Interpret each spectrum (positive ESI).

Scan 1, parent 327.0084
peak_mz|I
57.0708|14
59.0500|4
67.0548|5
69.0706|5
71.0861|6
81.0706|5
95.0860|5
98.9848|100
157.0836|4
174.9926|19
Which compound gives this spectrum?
The ion is C9H19Cl3O4P+. Retention 2608 s.

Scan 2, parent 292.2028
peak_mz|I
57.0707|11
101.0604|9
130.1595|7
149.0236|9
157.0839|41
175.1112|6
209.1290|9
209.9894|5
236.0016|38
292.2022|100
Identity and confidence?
Low-mass fragments fit 130.1595 C8H20N+, 101.0604 C5H9O2+, 57.0707 C4H9+. No confident formula. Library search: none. Retention 2607 s.

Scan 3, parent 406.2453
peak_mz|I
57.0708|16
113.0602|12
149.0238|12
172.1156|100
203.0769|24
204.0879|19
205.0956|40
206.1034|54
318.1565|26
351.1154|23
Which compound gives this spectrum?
Low-mass fragments fit 113.0602 C6H9O2+, 57.0708 C4H9+. Candidate ion formulas, none certain: C20H40NO3S2+, score 0.12. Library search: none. Retention 2607 s.

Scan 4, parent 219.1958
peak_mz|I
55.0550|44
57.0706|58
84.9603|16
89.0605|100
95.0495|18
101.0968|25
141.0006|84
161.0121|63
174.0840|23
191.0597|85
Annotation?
The ion is C12H27O3+. Retention 2609 s.

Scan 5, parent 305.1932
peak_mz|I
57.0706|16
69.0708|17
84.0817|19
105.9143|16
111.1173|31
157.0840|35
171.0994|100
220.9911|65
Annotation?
Low-mass fragments fit 111.1173 C8H15+, 84.0817 C5H10N+, 69.0708 C5H9+, 57.0706 C4H9+. No confident formula. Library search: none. Retention 2606 s.

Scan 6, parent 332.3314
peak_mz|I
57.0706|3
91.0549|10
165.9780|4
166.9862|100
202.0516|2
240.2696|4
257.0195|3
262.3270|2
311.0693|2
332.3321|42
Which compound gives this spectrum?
The ion is C23H42N+. Much of the strong signal is not assigned to this ion. Retention 2608 s.

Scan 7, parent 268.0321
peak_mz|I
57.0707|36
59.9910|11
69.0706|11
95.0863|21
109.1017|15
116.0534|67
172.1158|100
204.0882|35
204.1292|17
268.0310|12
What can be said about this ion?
Low-mass fragments fit 57.0707 C4H9+. No confident formula. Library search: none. Retention 2607 s.

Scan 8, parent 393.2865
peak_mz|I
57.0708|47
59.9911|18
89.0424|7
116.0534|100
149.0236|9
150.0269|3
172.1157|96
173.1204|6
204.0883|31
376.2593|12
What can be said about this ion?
Best ion formula, uncertain: C21H37N4O3+. Another ion of the same compound would help confirm this. Much of the strong signal is not assigned to this ion. Retention 2605 s.

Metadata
Source given for the study: environmental samples
Method: amino acid targeted analysis
Material: fracking fluid
Project: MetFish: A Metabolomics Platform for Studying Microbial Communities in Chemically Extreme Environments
